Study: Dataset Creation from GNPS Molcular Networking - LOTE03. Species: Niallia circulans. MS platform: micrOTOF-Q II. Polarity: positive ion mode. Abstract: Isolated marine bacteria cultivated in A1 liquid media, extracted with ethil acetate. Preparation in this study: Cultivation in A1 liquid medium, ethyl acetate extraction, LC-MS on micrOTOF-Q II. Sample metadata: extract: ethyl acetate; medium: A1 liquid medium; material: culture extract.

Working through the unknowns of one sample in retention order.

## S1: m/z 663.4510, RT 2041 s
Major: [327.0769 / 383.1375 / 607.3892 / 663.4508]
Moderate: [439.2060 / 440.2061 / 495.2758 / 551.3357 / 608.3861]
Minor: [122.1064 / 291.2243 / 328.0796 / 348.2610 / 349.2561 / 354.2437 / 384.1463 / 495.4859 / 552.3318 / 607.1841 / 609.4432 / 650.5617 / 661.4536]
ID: The ion is C42H64O4P+. A better scan would help confirm this.

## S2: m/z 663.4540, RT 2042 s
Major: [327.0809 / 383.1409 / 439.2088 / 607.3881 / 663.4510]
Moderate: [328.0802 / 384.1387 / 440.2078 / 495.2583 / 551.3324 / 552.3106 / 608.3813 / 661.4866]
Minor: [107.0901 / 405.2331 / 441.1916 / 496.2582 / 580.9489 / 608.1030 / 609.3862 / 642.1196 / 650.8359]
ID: C42H64O4P+; most likely C42H63O4P as [M+H]+. No structure assigned.

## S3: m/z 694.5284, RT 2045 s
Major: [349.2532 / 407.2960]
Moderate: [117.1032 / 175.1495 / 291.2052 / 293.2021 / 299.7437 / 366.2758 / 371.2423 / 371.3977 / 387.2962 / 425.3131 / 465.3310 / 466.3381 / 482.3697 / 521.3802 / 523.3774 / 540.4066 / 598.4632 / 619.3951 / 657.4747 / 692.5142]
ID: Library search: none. No confident formula. Small ions: 117.1032 C5H13N2O+.

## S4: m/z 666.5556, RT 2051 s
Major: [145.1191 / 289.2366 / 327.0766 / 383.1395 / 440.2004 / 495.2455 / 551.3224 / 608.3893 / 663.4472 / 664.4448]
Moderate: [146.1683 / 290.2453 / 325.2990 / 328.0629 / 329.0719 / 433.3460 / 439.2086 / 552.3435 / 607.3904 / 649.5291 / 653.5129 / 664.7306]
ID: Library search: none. No confident formula. Losses from the precursor: NH3 to 649.5291.

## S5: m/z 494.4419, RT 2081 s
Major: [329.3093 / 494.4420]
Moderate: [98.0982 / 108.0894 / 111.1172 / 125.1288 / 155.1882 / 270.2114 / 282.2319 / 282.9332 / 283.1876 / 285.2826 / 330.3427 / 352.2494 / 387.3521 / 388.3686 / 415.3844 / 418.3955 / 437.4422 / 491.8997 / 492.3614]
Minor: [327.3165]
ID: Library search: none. Ranked ion formulas (unconfirmed): C31H57N3Na+ (score 0.08, explains 29%). Small ions: 111.1172 C8H15+.
